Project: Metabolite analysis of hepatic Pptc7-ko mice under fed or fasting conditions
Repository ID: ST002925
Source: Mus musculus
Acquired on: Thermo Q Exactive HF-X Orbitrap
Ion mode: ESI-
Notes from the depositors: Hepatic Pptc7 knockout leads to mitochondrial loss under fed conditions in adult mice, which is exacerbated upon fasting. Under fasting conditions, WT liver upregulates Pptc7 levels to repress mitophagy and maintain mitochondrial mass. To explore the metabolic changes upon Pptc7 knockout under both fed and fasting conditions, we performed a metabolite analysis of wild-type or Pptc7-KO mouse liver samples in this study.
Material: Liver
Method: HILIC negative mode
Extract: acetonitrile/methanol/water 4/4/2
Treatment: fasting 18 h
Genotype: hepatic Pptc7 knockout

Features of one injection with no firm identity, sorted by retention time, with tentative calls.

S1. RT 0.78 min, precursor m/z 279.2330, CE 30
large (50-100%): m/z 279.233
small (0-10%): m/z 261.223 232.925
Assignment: The ion is C18H31O2-. A better scan would help confirm this.

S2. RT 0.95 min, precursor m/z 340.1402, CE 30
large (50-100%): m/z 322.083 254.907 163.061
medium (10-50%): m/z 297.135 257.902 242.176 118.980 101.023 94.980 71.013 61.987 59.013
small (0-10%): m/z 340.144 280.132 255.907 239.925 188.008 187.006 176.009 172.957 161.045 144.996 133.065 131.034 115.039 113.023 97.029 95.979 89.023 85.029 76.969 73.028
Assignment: Unassigned.

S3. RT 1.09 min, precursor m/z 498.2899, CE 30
large (50-100%): m/z 498.290 [C26H44NO6S- precursor]
small (0-10%): m/z 264.158 [C15H22NO3-] 232.925
Assignment: Tentatively Taurochenodeoxycholic acid, CC(CCC(=O)NCCS(=O)(=O)O)C1CCC2C3C(O)CC4CC(O)CCC4(C)C3CCC12C or a related isomer (C26H45NO6S, [M-H]-).

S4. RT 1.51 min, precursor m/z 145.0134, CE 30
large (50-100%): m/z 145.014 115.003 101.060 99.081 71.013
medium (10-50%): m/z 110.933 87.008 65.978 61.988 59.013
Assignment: The ion is C5H5O5-. The spectrum may be mixed.

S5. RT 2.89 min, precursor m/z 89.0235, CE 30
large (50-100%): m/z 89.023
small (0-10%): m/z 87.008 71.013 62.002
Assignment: Likely formula C3H6O3 ([M-H]-, ion C3H5O3-).

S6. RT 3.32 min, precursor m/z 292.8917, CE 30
large (50-100%): m/z 274.881 [C5HCl2O7S- loss of H2O]
medium (10-50%): m/z 292.892 [C5H3Cl2O8S- precursor] 232.925 [C4H3Cl2O7- loss of COS]
Assignment: Best ion formula, uncertain: C5H3Cl2O8S-.

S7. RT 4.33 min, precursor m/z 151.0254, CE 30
large (50-100%): m/z 151.026 [C5H3N4O2- precursor]
medium (10-50%): m/z 108.020 [C4H2N3O- loss of HNCO]
small (0-10%): m/z 61.987
Assignment: Likely formula C5H4N4O2 ([M-H]-, ion C5H3N4O2-).
Ranked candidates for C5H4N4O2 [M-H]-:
  0.16 Oxypurinol, O=c1nc2[nH][nH]cc-2c(=O)[nH]1
  0.84 something else

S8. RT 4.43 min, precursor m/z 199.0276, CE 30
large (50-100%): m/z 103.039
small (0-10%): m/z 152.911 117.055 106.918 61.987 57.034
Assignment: Candidate ion formulas, none certain: C5H11O6S- (70% of fragment height); C7H8N2O3P- (69% of fragment height). Top candidate: [M-H]- of C5H12O6S. Assuming C5H11O6S-: assigned ions: 117.055 C5H9O3-, 103.039 C4H7O3-.

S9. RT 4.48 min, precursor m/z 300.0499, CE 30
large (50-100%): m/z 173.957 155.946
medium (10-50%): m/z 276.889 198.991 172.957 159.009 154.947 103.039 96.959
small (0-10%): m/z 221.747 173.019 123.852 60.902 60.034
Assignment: Reads as inorganic or metal-containing ion.

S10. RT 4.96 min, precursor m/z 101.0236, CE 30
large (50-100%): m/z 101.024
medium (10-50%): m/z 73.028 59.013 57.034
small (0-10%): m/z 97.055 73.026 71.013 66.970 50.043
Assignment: Neutral losses: CO to 73.028, CH2O to 71.013, C2H2O to 59.013, CO2 to 57.034.

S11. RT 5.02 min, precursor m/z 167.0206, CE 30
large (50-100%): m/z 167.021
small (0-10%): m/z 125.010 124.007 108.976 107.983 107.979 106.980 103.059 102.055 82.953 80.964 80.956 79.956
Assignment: Reads as inorganic or metal-containing ion.

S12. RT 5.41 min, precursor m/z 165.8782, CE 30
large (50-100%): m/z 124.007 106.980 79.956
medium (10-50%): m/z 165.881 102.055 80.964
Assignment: Reads as inorganic or metal-containing ion. The spectrum may be mixed.

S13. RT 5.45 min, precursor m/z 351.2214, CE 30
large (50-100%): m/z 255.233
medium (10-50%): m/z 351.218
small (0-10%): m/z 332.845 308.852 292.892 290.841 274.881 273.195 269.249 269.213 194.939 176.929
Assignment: Candidate ion formulas, none certain: C17H35O5S- (28% of fragment height).

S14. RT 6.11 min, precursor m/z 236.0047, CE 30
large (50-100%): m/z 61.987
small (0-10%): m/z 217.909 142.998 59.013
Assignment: Candidate ion formulas, none certain: C6H6NO9- (78% of fragment height); C7H10NO4S2- (71% of fragment height). Assuming C6H6NO9-: fragment formulas: 142.998 C5H3O5-, 59.013 C2H3O2-.

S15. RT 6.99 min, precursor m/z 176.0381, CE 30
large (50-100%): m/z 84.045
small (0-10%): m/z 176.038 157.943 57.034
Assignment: Candidate ion formulas, none certain: C6H10NO3S- (74% of fragment height). Top candidate: [M-H]- of C6H11NO3S.
